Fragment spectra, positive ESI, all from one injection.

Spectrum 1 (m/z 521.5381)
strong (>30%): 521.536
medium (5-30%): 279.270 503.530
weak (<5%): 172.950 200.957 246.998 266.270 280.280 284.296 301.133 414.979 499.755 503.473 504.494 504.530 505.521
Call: Neutral losses: H2O to 503.530. Candidate ion formulas, none certain: C34H69N2O+ 0.43. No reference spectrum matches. Retention 7.8 min.

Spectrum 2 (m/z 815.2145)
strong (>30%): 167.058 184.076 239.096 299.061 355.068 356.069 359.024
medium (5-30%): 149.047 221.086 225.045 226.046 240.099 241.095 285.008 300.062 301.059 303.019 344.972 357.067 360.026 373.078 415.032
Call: Likely siloxane background ion. Retention 8.5 min.

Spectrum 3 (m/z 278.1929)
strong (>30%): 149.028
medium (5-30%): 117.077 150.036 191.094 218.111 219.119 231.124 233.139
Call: Candidate ion formulas, none certain: C17H28NS+ 0.79. Top candidate: [M+H]+ of C17H27NS. Assuming C17H28NS+: fragments: 219.119 C14H19S+, 150.036 C8H8NS+. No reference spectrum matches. Retention 8.8 min.

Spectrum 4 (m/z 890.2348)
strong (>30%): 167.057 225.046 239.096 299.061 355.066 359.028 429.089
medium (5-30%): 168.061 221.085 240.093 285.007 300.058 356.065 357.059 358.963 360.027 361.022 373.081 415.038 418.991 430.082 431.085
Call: Likely siloxane background ion. Retention 11.0 min.

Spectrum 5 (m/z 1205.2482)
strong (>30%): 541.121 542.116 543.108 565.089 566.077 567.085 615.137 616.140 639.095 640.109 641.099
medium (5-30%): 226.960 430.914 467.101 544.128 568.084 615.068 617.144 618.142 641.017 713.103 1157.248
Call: Neutral losses: CH4S to 1157.248. No confident formula. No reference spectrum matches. Retention 11.8 min.

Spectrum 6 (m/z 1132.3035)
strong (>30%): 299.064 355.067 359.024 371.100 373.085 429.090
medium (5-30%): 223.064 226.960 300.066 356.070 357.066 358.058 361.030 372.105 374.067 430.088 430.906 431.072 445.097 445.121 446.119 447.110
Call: Likely siloxane background ion. Retention 11.9 min.

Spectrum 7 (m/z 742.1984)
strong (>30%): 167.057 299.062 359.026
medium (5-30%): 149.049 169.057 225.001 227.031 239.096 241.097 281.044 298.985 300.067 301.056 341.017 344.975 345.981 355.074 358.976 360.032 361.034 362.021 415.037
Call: Likely siloxane background ion. Retention 13.7 min.

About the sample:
Source given for the study: animalia
Instrument: maXis
Preparation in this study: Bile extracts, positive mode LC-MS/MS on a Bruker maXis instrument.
Material: bile
Method: positive mode LC-MS/MS, maXis
Title: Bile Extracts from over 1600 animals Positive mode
